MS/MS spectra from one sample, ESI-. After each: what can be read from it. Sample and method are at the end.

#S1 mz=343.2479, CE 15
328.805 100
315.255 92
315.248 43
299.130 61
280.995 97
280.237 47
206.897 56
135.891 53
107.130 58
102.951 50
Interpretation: Ion formula probably C19H35O5-. A better scan would help confirm this. Some main peaks are unassigned, so the spectrum may be mixed. tR 8.9 min.

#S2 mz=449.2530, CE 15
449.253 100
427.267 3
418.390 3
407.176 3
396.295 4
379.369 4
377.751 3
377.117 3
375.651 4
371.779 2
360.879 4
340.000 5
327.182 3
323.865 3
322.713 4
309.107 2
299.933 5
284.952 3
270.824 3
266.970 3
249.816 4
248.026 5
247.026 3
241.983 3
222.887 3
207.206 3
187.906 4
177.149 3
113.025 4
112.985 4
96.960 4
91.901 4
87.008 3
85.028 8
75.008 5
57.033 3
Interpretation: Ion formula probably C25H37O7-. A better scan would help confirm this. tR 8.4 min.

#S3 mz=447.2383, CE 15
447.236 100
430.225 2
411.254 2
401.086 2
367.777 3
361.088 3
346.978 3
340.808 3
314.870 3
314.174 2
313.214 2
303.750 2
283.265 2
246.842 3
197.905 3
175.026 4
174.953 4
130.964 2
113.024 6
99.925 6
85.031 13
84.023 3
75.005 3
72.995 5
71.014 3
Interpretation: Ion C25H35O7-, likely [M-H]- of C25H36O7; structure open. tR 8.2 min.

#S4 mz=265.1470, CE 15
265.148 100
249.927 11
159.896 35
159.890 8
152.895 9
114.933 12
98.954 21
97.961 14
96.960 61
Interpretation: Ion formula probably C12H25O4S-. A better scan would help confirm this. tR 8.4 min.

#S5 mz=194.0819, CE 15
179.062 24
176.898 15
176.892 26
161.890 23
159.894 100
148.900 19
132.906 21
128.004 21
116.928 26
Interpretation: Ion formula C10H12NO3-; adduct and structure open. A better scan would help confirm this. Some main peaks are unassigned, so the spectrum may be mixed. tR 8.0 min.

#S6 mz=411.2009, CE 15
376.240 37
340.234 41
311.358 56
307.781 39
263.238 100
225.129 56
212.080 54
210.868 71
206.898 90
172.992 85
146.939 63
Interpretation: Ion formula probably C21H31O8-. A better scan would help confirm this. Some main peaks are unassigned, so the spectrum may be mixed. tR 8.0 min.

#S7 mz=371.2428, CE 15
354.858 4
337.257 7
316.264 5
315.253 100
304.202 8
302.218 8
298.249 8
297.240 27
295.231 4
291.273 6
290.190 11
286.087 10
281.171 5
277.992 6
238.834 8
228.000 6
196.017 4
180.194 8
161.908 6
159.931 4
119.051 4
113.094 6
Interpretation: Ion formula C20H35O6-; adduct and structure open. A better scan would help confirm this. tR 8.8 min.
Fragment ions: 119.051 C8H7O-; 315.253 C18H35O4-

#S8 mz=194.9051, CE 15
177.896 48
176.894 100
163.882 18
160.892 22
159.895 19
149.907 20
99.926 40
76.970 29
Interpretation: Likely inorganic or metal-containing ion. tR 8.1 min.

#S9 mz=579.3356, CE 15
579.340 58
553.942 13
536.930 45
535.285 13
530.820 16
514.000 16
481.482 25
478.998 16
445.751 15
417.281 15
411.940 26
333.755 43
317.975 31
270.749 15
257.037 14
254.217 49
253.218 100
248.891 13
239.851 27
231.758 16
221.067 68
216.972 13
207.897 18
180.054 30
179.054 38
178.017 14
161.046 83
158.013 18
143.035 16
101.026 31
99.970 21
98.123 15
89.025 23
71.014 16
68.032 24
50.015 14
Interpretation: Losses from the precursor: C6H10O5 to 417.281. tR 8.2 min.

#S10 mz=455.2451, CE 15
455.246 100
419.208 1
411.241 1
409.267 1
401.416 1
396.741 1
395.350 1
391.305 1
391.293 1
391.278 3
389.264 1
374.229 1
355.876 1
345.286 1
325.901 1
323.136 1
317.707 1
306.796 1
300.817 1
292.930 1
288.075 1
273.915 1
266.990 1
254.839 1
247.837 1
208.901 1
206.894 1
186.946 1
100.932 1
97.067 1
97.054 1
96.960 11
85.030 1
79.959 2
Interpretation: Ion formula C24H39O6S-; adduct and structure open. A better scan would help confirm this. tR 8.2 min.
Fragment ions: 85.030 C4H5O2-; 96.960 HO4S-; 97.067 C6H9O-; 455.246 C24H39O6S- precursor

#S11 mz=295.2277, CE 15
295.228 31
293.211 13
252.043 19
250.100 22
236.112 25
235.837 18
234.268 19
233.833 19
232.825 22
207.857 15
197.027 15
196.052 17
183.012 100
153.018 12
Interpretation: Ion formula probably C18H31O3-. A better scan would help confirm this. Some main peaks are unassigned, so the spectrum may be mixed. tR 8.6 min.

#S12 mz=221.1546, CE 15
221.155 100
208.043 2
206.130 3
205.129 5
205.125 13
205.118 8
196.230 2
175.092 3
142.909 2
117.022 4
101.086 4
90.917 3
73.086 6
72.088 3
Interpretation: Ion C14H21O2-, likely [M-H]- of C14H22O2; structure open. tR 8.7 min.

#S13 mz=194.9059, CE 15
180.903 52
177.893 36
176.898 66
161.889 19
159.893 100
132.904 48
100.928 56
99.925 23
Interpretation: Likely inorganic or metal-containing ion. A better scan would help confirm this. The spectrum may be mixed. tR 8.8 min.

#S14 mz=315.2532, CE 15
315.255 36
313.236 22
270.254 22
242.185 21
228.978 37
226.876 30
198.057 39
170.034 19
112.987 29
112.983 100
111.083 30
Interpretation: Ion formula probably C18H35O4-. A better scan would help confirm this. Some main peaks are unassigned, so the spectrum may be mixed. tR 8.8 min.

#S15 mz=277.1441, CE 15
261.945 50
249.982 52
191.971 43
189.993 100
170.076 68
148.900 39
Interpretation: Ion formula probably C16H21O4-. Some main peaks are unassigned, so the spectrum may be mixed. tR 8.5 min.

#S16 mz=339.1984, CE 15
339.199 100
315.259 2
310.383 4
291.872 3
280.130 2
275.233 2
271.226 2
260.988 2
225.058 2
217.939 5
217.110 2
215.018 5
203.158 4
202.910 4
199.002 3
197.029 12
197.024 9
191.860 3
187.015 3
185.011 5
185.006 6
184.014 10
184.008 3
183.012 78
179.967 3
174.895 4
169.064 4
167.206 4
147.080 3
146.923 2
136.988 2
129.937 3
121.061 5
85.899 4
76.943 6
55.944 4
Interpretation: Ion formula probably C19H31O3S-. Likely class: Benzene and substituted derivatives. tR 8.5 min.
Chance of each structure for C19H32O3S [M-H]-: 4-tridecylbenzenesulfonic acid, CCCCCCCCCCCCCc1ccc(S(=O)(=O)O)cc1, p=0.29; none of these, p=0.71
Fragment ions: 183.012 C8H7O3S-; 197.029 C9H9O3S-; 339.199 C19H31O3S- precursor

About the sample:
Acquired on: Waters SYNAPT G2-S
